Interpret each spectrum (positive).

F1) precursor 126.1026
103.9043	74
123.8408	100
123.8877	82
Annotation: Ion formula probably C6H12N3+. The spectrum may be mixed. RT 0.1 min. Energy setting: 20.

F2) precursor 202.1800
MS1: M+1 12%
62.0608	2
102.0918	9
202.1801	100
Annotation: Tentatively 4-Hydroxy-1-(2-hydroxyethyl)-2,2,6,6-tetramethylpiperidine, CC1(C)CC(O)CC(C)(C)N1CCO (C11H23NO2, [M+H]+). Estimated probability 0.57. RT 2.5 min. Energy setting: 20.
Ranked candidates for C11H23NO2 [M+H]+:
4-Hydroxy-1-(2-hydroxyethyl)-2,2,6,6-tetramethylpiperidine, CC1(C)CC(O)CC(C)(C)N1CCO (0.57)
other (0.43)
Peak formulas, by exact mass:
202.1801 C11H24NO2+ (precursor)
102.0918 C5H12NO+ (loss of C6H12O)
62.0608 C2H8NO+ (loss of C9H16O)

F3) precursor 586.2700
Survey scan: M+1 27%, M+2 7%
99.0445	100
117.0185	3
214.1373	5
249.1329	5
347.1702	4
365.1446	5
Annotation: Ion formula probably C24H44NO15+. Estimated probability 0.51. RT 1.2 min. Energy setting: 20.
Peak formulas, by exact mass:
365.1446 C15H25O10+
249.1329 C11H21O6+
99.0445 C5H7O2+

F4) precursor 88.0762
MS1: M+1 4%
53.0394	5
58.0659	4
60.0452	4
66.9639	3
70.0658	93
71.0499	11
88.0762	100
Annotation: Likely formula C4H9NO ([M+H]+, ion C4H10NO+). Estimated probability 0.85. RT 0.1 min. Energy setting: 20.
Ranked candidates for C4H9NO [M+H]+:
3-aminobut-3-en-2-ol, C=C(N)C(C)O (0.12)
1-aminobut-3-en-1-ol, C=CCC(N)O (0.04)
2-methylazetidin-2-ol, CC1(O)CCN1 (0.04)
other (0.80)
Peak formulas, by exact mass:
88.0762 C4H10NO+ (precursor)
71.0499 C4H7O+ (loss of NH3)
70.0658 C4H8N+ (loss of H2O)
60.0452 C2H6NO+ (loss of C2H4)
58.0659 C3H8N+ (loss of CH2O)
53.0394 C4H5+ (loss of H2O + NH3)

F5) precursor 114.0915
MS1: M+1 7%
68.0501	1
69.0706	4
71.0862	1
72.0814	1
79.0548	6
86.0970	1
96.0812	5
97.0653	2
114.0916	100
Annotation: Likely Caprolactam, OC1=NCCCCC1 (C6H11NO, [M+H]+). Estimated probability 0.72. RT 2.1 min. Energy setting: 20.
Ranked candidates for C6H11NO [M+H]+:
Caprolactam, OC1=NCCCCC1 (0.72)
other (0.28)
Peak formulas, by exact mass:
114.0916 C6H12NO+ (precursor)
97.0653 C6H9O+ (loss of NH3)
96.0812 C6H10N+ (loss of H2O)
86.0970 C5H12N+ (loss of CO)
79.0548 C6H7+ (loss of H2O + NH3)
72.0814 C4H10N+ (loss of C2H2O)
71.0862 C5H11+ (loss of HNCO)
69.0706 C5H9+ (loss of CH3NO)
68.0501 C4H6N+ (loss of C2H6O)

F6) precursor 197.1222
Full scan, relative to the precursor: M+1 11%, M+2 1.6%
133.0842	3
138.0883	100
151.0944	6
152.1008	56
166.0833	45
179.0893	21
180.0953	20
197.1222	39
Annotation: Mass differences fit NH3 to 180.0953, CH3NO to 152.1008. RT 7.1 min. Energy setting: 20.

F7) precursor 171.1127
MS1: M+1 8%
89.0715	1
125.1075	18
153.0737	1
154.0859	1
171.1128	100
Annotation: Likely formula C8H14N2O2 ([M+H]+, ion C8H15N2O2+). Likely class: Carboxylic acids and derivatives. Estimated probability 0.84. RT 8.1 min. Energy setting: 20.
Peak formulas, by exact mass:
171.1128 C8H15N2O2+ (precursor)
125.1075 C7H13N2+ (loss of CH2O2)
89.0715 C3H9N2O+ (loss of C5H6O)

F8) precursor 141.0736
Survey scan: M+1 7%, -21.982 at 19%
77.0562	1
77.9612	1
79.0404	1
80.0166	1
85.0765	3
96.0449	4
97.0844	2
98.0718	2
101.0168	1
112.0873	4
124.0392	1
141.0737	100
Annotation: Mass differences fit CO2 to 97.0844. RT 6.5 min. Energy setting: 20.

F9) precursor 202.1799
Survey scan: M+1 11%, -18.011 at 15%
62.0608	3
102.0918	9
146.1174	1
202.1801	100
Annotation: Likely 4-Hydroxy-1-(2-hydroxyethyl)-2,2,6,6-tetramethylpiperidine, CC1(C)CC(O)CC(C)(C)N1CCO (C11H23NO2, [M+H]+). Likely class: Piperidines. Estimated probability 0.78. RT 2.2 min. Energy setting: 20.
Ranked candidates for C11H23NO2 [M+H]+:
4-Hydroxy-1-(2-hydroxyethyl)-2,2,6,6-tetramethylpiperidine, CC1(C)CC(O)CC(C)(C)N1CCO (0.78)
1-(2-hydroxyethyl)-2,2,5,6-tetramethylpiperidin-4-ol, CC1C(O)CC(C)(C)N(CCO)C1C (0.04)
1-(2-hydroxyethyl)-2,2,5,5-tetramethylpiperidin-4-ol, CC1(C)CN(CCO)C(C)(C)CC1O (0.04)
other (0.14)
Peak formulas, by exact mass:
202.1801 C11H24NO2+ (precursor)
146.1174 C7H16NO2+ (loss of C4H8)
102.0918 C5H12NO+ (loss of C6H12O)
62.0608 C2H8NO+ (loss of C9H16O)

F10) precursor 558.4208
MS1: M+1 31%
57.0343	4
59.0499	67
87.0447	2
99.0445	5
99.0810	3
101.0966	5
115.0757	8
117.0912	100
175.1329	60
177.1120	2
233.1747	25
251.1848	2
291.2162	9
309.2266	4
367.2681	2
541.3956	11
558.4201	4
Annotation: Likely PPG (9), CC(O)COC(C)COC(C)COC(C)COC(C)COC(C)COC(C)COC(C)COC(C)CO (C27H56O10, [M+NH4]+). Likely class: Organooxygen compounds. Estimated probability 0.86. RT 1.3 min. Energy setting: 20.
Ranked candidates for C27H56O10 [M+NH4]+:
PPG (9), CC(O)COC(C)COC(C)COC(C)COC(C)COC(C)COC(C)COC(C)COC(C)CO (0.86)
other (0.14)
Peak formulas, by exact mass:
558.4201 C27H60NO10+ (precursor)
541.3956 C27H57O10+ (loss of NH3)
233.1747 C12H25O4+
175.1329 C9H19O3+
117.0912 C6H13O2+
115.0757 C6H11O2+
101.0966 C6H13O+
99.0445 C5H7O2+
59.0499 C3H7O+

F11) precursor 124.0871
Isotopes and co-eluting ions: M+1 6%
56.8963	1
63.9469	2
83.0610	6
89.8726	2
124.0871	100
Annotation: The ion is C6H10N3+. A better scan would help confirm this. Estimated probability 0.98. RT 0.1 min. Energy setting: 20.
Peak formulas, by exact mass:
124.0871 C6H10N3+ (precursor)
83.0610 C4H7N2+ (loss of C2H3N)

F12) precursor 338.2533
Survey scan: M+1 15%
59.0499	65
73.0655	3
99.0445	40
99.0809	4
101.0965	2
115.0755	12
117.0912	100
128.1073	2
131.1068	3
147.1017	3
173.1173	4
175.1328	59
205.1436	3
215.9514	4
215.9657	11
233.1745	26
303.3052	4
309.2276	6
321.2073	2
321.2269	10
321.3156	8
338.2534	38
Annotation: Ion formula probably C16H36NO6+. Estimated probability 0.76. RT 1.3 min. Energy setting: 20.
Peak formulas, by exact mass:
338.2534 C16H36NO6+ (precursor)
309.2276 C15H33O6+ (loss of CH3N)
233.1745 C12H25O4+ (loss of C4H11NO2)
175.1328 C9H19O3+ (loss of C7H17NO3)
173.1173 C9H17O3+ (loss of C7H19NO3)
117.0912 C6H13O2+
115.0755 C6H11O2+
99.0445 C5H7O2+
59.0499 C3H7O+

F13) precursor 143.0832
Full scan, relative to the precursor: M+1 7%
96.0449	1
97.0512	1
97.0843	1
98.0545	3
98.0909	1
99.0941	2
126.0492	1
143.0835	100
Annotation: Mass differences fit CO2 to 99.0941. Low-mass fragments fit 96.0449 C5H6NO+. RT 6.2 min. Energy setting: 20.

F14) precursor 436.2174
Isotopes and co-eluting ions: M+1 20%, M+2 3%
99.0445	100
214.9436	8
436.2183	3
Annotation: Low-mass fragments fit 99.0445 C5H7O2+. Candidate ion formulas, none certain: C19H34NO10+ 0.71. Top candidate: [M+NH4]+ of C19H30O10. RT 1.3 min. Energy setting: 20.

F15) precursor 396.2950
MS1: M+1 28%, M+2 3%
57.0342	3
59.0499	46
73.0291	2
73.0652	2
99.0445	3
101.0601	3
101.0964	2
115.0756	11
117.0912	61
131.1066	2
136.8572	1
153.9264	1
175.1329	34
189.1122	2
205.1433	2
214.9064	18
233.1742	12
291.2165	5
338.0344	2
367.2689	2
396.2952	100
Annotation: Low-mass fragments fit 117.0912 C6H13O2+, 115.0756 C6H11O2+. RT 1.3 min. Energy setting: 20.

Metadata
MS platform: Q Exactive
Run type: pooled QC
Method: HILIC positive mode
Sample: material: Bacterial cells; chromatography: HILIC; SeQuant ZIC- pHILIC (150 x 2.1mm,5um)
Data set: Homarine catabolism: Ruegeria pomeroyi DSS-3 comparative metabolomics under homarine and glucose supported growth
